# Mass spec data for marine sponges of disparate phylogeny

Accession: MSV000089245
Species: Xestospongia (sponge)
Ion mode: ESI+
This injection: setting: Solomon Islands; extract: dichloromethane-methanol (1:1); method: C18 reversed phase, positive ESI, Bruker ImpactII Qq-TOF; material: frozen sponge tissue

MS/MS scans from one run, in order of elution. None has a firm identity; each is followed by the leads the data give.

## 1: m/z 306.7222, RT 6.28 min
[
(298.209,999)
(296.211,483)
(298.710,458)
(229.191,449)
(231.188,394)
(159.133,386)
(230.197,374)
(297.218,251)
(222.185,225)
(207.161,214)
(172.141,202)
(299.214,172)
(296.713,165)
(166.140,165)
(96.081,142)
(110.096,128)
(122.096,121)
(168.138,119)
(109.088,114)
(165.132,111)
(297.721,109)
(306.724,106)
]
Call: By mass alone: 96.081 C6H10N+.

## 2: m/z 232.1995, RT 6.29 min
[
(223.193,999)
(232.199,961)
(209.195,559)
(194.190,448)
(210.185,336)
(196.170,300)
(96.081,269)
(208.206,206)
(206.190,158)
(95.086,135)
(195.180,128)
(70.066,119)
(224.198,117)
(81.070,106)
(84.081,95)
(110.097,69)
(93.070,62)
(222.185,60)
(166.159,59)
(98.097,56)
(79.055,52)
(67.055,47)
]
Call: No confident match or formula.

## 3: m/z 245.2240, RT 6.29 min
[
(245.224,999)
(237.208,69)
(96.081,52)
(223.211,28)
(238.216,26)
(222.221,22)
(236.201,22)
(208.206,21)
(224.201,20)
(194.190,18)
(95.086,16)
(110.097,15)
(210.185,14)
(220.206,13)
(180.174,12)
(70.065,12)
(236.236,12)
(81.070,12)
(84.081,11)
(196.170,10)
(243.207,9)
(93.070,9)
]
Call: By mass alone: 95.086 C7H11+, 84.081 C5H10N+, 81.070 C6H9+, 70.065 C4H8N+. Possible markers: 84.081 (lysine or pipecolate immonium), 70.065 (proline immonium).

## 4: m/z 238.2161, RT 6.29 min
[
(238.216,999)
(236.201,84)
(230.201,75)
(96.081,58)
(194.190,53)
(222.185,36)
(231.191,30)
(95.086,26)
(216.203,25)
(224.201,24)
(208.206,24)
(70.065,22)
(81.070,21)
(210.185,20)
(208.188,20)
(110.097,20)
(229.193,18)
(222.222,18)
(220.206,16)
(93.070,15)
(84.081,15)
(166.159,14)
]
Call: C15H28NO+; most likely C15H27NO as [M+H]+. No structure assigned.
Peaks: 238.216 precursor; 224.201 C14H26NO+ (loss of CH2); 222.185 C14H24NO+ (loss of CH4); 220.206 C15H26N+ (loss of H2O); 210.185 C13H24NO+ (loss of C2H4); 208.206 C14H26N+ (loss of CH2O); 194.190 C13H24N+ (loss of C2H4O); 166.159 C11H20N+ (loss of C4H8O); 110.097 C7H12N+; 96.081 C6H10N+; 95.086 C7H11+; 93.070 C7H9+; 84.081 C5H10N+; 81.070 C6H9+; 70.065 C4H8N+

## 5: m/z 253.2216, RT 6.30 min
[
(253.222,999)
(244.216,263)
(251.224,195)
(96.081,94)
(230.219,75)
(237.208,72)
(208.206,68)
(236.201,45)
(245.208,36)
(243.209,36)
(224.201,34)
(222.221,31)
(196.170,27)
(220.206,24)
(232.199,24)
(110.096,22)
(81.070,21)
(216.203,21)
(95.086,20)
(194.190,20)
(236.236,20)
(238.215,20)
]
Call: No annotation.

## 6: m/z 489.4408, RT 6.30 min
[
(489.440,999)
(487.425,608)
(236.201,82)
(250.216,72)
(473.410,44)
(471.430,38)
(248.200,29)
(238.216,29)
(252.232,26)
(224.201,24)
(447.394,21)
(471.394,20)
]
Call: C31H57N2O2+; most likely C31H56N2O2 as [M+H]+. No structure assigned.

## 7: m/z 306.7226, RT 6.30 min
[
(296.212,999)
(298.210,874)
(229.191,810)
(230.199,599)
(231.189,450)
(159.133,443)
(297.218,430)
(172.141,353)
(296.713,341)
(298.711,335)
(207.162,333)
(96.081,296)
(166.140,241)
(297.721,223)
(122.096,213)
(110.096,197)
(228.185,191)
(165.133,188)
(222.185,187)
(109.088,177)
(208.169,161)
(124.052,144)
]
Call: By mass alone: 96.081 C6H10N+.

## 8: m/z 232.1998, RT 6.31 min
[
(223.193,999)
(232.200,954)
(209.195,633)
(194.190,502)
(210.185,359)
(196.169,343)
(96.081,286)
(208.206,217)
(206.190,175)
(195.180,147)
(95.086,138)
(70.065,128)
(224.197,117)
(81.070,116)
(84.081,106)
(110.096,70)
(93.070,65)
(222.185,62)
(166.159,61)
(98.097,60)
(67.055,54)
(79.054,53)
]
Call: Unassigned.
